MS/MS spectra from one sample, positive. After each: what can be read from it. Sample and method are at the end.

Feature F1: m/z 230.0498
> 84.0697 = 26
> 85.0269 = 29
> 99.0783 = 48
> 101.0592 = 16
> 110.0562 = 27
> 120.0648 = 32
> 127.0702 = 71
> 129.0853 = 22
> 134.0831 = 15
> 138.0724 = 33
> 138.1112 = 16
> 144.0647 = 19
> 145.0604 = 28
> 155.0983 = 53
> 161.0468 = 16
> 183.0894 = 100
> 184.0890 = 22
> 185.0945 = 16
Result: Formula: undetermined. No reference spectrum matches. Retention time: 2.9 min.

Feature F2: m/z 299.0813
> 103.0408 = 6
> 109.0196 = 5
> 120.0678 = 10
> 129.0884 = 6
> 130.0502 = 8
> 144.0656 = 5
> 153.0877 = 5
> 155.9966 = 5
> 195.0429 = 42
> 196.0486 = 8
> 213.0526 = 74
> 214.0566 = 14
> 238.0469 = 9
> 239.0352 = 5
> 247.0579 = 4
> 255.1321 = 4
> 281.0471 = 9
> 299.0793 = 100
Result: By mass alone: 144.0656 C6H10NO3+, 130.0502 C5H8NO3+. Tentative formulas, best first: C11H15N4O4S+, score 0.31. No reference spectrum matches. Retention time: 3.4 min.

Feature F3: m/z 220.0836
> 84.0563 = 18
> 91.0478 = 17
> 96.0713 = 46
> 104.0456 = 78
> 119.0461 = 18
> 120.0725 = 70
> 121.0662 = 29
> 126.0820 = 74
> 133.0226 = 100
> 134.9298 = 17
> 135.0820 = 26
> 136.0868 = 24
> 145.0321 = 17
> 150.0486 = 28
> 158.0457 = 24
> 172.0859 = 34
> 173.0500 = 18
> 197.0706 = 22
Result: By mass alone: 172.0859 C10H10N3+. Formula: undetermined. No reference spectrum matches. Retention time: 3.0 min.

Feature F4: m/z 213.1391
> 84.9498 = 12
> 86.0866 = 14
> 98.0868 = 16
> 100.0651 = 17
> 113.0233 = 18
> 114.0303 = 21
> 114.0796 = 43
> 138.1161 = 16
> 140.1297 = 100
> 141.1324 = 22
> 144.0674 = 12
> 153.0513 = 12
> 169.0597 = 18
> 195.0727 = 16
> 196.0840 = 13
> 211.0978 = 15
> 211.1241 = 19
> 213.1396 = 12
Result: Formula: undetermined. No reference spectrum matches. Retention time: 3.4 min.

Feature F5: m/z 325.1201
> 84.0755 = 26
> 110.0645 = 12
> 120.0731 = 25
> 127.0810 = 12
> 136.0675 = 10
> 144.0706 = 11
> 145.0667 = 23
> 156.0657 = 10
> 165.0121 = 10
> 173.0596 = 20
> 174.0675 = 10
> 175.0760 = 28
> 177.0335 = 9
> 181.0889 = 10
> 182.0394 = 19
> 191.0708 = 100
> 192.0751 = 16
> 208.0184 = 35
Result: By mass alone: 156.0657 C7H10NO3+. Formula: undetermined. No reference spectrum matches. Retention time: 2.8 min.

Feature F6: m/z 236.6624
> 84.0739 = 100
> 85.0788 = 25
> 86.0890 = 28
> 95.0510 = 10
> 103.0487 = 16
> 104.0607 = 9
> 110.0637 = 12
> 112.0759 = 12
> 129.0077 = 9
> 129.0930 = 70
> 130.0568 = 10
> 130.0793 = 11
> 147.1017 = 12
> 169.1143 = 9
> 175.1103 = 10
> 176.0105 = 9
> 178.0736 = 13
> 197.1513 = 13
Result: Formula: undetermined. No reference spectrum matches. Retention time: 3.0 min.

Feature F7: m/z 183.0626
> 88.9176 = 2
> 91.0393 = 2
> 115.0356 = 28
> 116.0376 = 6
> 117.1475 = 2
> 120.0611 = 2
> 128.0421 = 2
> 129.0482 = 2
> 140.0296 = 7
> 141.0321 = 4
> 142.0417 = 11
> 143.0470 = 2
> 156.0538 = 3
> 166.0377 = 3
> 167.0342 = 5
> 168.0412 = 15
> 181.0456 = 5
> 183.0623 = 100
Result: By mass alone: 91.0393 C3H7O3+. Formula: undetermined. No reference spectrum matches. Retention time: 3.0 min.

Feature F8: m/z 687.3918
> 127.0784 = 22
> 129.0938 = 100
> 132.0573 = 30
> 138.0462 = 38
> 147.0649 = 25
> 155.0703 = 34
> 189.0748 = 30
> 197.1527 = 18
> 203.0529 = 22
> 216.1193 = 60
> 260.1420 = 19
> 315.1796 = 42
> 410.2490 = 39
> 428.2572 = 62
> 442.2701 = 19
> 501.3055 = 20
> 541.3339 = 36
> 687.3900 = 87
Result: Neutral losses: C6H10O4 to 541.3339. By mass alone: 155.0703 C8H11O3+. Formula: undetermined. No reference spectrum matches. Retention time: 2.7 min.

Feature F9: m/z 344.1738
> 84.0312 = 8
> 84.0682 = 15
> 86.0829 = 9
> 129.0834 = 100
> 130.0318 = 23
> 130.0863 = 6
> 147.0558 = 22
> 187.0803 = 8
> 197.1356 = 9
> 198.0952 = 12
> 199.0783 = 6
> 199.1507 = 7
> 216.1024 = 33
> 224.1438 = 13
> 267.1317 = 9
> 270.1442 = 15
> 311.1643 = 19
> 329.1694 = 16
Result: Tentative formulas, best first: C15H27N3O4P+, score 0.09. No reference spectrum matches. Retention time: 2.6 min.

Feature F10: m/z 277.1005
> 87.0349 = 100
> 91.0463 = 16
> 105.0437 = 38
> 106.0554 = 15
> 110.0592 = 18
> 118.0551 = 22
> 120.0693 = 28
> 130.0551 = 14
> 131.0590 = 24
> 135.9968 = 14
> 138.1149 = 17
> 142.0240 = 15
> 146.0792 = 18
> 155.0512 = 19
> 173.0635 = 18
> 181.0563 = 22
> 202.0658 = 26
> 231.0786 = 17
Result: By mass alone: 105.0437 C6H5N2+. Formula: undetermined. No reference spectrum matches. Retention time: 3.4 min.

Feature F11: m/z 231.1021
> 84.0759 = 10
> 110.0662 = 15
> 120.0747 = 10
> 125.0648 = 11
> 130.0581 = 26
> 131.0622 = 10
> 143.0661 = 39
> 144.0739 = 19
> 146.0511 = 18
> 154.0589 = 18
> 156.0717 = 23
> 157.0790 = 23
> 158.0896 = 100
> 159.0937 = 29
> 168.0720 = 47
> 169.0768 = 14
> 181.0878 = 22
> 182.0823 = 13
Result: Formula: undetermined. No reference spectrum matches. Retention time: 2.4 min.

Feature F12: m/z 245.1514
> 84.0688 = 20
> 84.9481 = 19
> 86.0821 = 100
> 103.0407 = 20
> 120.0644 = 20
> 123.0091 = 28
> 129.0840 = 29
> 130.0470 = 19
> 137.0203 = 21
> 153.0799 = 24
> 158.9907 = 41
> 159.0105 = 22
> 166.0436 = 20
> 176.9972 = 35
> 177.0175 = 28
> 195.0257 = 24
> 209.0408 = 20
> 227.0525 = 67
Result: Formula: undetermined. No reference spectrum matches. Retention time: 2.6 min.

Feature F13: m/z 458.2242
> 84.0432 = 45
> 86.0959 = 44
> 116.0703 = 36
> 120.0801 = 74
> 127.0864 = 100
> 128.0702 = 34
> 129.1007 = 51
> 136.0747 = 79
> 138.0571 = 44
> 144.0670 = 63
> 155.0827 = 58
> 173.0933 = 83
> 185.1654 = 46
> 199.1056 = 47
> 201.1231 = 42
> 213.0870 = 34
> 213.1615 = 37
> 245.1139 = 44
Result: By mass alone: 127.0864 C6H11N2O+, 120.0801 C8H10N+, 116.0703 C5H10NO2+, 86.0959 C5H12N+. Commonly read as 120.0801 (phenylalanine immonium), 86.0959 (leucine or isoleucine immonium), though other structures fit. Formula: undetermined. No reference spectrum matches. Retention time: 2.4 min.

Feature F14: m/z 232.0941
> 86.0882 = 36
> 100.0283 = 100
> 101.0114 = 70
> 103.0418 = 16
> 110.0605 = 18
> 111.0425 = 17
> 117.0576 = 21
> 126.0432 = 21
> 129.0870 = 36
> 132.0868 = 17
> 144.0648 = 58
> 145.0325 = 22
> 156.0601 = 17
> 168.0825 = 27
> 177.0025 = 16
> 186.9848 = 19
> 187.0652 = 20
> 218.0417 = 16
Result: By mass alone: 144.0648 C6H10NO3+, 110.0605 C6H8NO+. Formula: undetermined. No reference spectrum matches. Retention time: 2.7 min.

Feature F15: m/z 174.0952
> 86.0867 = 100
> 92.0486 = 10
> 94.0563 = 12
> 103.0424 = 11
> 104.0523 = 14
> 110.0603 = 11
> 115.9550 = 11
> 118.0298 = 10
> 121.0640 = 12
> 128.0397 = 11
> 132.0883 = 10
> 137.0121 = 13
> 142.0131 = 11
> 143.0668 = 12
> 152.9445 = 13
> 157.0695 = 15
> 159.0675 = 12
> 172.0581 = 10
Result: Formula: undetermined. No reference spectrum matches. Retention time: 2.6 min.

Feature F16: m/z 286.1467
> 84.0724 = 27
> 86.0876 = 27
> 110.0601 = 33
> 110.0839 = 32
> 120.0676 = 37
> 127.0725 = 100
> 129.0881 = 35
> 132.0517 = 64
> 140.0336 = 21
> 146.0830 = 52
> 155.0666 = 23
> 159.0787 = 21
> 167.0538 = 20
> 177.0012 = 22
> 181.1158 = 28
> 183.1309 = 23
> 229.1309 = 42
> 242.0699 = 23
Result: By mass alone: 140.0336 C6H6NO3+, 110.0601 C6H8NO+. Formula: undetermined. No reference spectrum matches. Retention time: 2.7 min.

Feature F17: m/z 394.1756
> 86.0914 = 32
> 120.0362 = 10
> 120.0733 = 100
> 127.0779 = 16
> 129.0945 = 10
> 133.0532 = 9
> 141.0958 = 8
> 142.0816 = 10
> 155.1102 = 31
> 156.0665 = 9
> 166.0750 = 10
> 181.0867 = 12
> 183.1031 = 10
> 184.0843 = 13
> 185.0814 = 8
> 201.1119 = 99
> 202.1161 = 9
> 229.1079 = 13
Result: Formula: undetermined. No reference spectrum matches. Retention time: 3.4 min.

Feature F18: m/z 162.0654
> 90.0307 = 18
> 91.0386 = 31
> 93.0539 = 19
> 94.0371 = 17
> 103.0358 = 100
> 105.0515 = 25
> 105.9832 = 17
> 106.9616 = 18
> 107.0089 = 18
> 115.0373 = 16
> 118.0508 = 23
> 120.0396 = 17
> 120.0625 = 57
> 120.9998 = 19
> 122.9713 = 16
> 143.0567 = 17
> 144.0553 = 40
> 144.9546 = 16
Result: Neutral losses: H2O to 144.0553. Formula: undetermined. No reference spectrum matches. Retention time: 3.0 min.

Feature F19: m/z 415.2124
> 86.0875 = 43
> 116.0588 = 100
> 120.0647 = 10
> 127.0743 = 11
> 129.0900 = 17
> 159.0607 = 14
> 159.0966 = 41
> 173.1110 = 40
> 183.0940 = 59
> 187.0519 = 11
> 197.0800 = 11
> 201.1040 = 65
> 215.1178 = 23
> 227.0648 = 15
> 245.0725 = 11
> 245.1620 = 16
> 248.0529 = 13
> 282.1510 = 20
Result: By mass alone: 120.0647 C4H10NO3+. Formula: undetermined. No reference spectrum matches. Retention time: 2.6 min.

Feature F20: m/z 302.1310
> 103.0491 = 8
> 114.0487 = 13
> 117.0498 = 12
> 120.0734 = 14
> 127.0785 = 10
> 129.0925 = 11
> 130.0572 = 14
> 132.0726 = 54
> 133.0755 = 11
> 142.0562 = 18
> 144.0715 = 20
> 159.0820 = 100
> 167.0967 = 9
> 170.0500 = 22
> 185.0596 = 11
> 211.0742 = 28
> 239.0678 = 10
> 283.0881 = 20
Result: By mass alone: 103.0491 C3H7N2O2+. Formula: undetermined. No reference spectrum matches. Retention time: 2.8 min.

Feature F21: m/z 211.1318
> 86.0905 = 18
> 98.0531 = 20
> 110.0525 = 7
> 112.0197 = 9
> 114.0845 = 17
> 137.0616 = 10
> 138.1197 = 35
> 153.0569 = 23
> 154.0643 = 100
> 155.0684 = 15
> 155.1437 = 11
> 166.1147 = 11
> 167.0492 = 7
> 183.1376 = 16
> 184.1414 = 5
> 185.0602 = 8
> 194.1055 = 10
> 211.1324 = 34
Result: Best ion formula, uncertain: C12H19O3+. The call may need more than this one scan. Much of the strong signal is not assigned to this ion. Retention time: 2.7 min.

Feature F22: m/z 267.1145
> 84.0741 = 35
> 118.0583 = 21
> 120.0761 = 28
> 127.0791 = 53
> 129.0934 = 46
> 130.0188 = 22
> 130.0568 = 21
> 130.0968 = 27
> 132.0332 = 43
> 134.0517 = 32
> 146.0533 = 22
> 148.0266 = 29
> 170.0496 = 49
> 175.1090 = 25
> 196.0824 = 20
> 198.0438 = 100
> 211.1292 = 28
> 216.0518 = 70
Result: Formula: undetermined. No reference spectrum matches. Retention time: 2.9 min.

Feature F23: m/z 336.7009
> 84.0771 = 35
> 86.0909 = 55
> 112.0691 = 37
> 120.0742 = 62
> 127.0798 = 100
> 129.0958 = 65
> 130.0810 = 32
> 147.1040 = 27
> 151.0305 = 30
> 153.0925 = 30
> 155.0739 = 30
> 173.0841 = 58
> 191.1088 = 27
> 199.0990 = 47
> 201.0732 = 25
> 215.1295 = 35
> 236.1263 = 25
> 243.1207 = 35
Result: Formula: undetermined. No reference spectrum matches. Retention time: 2.5 min.

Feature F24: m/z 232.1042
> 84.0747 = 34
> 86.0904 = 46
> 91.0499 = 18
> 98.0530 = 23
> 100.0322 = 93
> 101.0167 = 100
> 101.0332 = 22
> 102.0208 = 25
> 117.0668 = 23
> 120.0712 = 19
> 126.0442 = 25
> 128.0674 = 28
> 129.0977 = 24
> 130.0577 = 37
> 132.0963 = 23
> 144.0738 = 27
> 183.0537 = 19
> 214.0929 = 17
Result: Neutral losses: H2O to 214.0929. Formula: undetermined. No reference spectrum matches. Retention time: 2.7 min.

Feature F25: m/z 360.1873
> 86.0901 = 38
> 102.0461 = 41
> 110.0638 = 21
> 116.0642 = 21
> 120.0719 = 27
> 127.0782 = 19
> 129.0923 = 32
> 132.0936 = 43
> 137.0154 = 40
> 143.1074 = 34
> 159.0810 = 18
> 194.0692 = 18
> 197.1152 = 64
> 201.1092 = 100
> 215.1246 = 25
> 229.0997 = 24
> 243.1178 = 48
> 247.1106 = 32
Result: Formula: undetermined. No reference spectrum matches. Retention time: 2.7 min.

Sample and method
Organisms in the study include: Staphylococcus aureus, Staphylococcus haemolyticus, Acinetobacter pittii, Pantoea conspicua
MS platform: maXis
Material: bacterial isolate extract
Method: C18 reversed phase, positive mode, maXis Impact
Extract: 50% methanol
Dataset: Metabolome vs Metagenome Project
